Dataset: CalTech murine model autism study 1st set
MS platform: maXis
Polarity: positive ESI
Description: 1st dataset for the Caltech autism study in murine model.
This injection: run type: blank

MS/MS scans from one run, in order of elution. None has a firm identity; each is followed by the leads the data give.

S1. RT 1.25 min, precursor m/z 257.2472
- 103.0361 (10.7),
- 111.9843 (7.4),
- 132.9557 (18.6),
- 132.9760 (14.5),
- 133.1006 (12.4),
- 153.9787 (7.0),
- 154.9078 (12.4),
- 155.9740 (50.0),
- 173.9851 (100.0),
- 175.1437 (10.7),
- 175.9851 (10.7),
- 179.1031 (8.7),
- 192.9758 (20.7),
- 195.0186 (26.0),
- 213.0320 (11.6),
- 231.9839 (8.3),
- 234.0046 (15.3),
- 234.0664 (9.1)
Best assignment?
No confident formula. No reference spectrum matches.

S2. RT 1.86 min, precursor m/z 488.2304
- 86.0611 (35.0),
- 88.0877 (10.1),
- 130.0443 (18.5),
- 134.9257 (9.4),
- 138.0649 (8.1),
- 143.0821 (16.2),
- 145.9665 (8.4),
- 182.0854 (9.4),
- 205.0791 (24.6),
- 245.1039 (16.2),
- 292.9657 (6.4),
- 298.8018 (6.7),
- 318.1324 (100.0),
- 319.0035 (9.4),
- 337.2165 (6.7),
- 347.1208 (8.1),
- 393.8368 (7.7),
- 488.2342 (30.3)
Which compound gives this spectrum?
Likely Cc1ncsc1-c1ccc(CNC(=O)C2CC(O)CN2C(=O)C(NC(=O)CN)C(C)(C)C)cc1 or a close isomer (C24H33N5O4S, [M+H]+). (p = 0.73).
Chance of each structure for C24H33N5O4S [M+H]+: 0.73 Cc1ncsc1-c1ccc(CNC(=O)C2CC(O)CN2C(=O)C(NC(=O)CN)C(C)(C)C)cc1 | 0.27 other
Peak formulas, by exact mass: 488.2342 = C24H34N5O4S+ (precursor) | 347.1208 = C21H19N2OS+ | 205.0791 = C11H13N2S+ | 143.0821 = C6H11N2O2+ | 138.0649 = C6H8N3O+

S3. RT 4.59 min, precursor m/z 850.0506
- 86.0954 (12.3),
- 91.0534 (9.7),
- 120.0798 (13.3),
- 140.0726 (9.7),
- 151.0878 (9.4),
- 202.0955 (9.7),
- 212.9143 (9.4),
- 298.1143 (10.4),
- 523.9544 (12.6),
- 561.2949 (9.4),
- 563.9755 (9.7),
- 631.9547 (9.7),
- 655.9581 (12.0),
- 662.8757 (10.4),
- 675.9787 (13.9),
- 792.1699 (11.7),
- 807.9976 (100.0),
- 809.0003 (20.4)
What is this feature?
Losses from the precursor: C3H6 to 807.9976. No confident formula. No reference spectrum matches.

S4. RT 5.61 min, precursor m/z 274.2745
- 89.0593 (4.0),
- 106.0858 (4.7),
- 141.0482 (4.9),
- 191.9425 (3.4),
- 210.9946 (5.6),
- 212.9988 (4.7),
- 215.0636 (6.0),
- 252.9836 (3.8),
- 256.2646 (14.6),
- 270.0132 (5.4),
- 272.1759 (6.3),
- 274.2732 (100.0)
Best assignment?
Best ion formula, uncertain: C16H36NO2+.

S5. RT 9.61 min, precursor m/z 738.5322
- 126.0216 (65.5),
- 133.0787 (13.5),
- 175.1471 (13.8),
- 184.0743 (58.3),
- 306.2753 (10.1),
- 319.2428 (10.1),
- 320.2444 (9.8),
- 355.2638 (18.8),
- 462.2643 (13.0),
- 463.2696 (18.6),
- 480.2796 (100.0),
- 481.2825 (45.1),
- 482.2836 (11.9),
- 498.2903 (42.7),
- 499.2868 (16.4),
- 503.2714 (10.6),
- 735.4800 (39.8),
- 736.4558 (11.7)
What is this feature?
No confident formula. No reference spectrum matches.

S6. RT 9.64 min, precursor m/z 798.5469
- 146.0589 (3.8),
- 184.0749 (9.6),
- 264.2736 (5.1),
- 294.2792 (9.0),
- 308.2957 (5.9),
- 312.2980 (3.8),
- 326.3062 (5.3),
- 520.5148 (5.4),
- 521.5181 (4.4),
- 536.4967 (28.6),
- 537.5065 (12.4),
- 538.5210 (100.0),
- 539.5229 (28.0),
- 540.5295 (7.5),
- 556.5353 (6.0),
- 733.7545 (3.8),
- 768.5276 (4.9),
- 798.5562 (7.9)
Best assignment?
Probably PI-Cer 34:0;O3, C40H80NO12P, as [M+H]+. (p = 0.71).
Peak formulas, by exact mass: 540.5295 = C34H70NO3+ | 326.3062 = C20H40NO2+ | 308.2957 = C20H38NO+ | 294.2792 = C19H36NO+ | 184.0749 = C12H10NO+

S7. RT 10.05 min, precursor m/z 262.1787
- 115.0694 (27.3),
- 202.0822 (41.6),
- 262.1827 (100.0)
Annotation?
Best ion formula, uncertain: C16H24NO2+. A better scan would help confirm this.

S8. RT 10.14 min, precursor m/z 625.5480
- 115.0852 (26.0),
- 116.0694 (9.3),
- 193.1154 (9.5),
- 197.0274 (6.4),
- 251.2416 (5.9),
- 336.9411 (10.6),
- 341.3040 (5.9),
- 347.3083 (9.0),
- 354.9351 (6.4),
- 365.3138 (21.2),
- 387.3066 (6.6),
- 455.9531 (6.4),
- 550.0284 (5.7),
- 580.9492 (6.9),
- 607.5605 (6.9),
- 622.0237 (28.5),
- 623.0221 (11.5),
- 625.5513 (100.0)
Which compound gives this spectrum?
Best ion formula, uncertain: C37H73N2O5+. A better scan would help confirm this.

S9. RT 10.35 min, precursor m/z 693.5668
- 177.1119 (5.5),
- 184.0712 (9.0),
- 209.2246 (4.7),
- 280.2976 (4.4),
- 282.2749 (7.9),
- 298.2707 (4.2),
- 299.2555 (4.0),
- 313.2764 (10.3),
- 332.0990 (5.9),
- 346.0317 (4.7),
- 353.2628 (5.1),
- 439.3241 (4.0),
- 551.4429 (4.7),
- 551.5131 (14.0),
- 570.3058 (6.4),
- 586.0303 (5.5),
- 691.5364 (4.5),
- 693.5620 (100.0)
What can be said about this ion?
No confident formula. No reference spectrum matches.

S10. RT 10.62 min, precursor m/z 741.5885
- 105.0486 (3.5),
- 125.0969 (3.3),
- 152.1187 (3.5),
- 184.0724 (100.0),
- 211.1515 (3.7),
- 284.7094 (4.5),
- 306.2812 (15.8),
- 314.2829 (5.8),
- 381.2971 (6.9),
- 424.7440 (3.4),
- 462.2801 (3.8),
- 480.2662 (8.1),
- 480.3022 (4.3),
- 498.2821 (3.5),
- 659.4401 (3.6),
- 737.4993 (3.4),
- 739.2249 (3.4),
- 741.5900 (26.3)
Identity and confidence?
Best ion formula, uncertain: C42H82N2O6P+. (p = 0.74).
Peak formulas, by exact mass: 741.5900 = C42H82N2O6P+ (precursor) | 314.2829 = C22H36N+ | 184.0724 = C5H15NO4P+

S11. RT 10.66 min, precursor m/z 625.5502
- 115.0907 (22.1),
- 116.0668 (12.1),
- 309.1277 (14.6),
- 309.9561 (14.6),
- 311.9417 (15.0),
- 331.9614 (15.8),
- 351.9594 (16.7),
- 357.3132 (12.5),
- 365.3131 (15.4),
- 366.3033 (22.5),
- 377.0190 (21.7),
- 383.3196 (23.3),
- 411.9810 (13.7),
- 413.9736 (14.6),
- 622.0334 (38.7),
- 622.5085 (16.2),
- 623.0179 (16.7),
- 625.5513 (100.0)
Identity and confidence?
Best ion formula, uncertain: C37H73N2O5+. Much of the strong signal is not assigned to this ion.

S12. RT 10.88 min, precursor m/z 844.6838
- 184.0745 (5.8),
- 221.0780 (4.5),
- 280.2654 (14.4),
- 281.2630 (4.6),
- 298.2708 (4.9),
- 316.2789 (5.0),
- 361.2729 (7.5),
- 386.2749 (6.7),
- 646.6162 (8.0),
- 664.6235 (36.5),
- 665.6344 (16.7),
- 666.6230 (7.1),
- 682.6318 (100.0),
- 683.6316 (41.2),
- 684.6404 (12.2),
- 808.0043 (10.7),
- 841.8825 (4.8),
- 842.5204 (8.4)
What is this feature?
Ion C48H94NO10+, likely [M+H]+ of C48H93NO10; structure open. (p = 0.87).
Peak formulas, by exact mass: 684.6404 = C46H84O3+• | 683.6316 = C46H83O3+ | 682.6318 = C42H84NO5+ | 664.6235 = C42H82NO4+ | 361.2729 = C23H37O3+ | 298.2708 = C18H36NO2+ | 184.0745 = C12H10NO+

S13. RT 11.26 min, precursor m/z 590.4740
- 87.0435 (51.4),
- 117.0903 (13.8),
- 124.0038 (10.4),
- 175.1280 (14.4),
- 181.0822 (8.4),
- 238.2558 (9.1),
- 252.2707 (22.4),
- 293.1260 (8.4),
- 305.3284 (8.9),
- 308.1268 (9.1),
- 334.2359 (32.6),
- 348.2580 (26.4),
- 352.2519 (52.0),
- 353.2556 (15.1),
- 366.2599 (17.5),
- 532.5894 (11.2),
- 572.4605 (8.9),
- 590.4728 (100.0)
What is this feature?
Losses from the precursor: H2O to 572.4605. No confident formula. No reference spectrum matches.

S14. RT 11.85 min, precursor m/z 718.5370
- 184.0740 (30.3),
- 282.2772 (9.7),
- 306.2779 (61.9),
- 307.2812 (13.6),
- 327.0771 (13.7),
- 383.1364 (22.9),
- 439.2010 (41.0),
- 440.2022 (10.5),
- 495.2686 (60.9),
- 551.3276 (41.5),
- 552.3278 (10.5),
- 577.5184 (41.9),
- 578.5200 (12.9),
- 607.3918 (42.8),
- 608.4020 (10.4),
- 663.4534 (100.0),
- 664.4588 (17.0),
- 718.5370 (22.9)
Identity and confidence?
Ion formula C39H77NO8P+; adduct and structure open. A better scan would help confirm this. Much of the strong signal is not assigned to this ion.

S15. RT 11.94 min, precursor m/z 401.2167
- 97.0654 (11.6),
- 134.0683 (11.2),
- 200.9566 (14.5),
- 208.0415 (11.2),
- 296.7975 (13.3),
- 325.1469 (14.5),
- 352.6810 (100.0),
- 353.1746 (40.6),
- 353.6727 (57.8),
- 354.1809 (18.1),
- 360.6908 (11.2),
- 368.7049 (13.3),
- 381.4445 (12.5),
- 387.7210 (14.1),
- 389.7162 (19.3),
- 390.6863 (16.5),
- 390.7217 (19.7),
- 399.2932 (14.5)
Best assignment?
No confident formula. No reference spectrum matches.
